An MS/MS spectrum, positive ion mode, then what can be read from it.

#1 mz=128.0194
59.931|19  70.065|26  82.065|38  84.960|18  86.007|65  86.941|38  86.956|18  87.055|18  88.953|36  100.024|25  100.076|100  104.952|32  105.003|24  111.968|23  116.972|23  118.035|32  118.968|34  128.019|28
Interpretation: Neutral losses: CO to 100.024. Formula: undetermined. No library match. Retention 503 s.

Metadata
Organism or sample type: Homo sapiens
Instrument: Q Exactive
Study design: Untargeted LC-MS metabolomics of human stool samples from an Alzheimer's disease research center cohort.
Sample metadata: material: stool
Dataset: U19 Stanford ADRC Samples
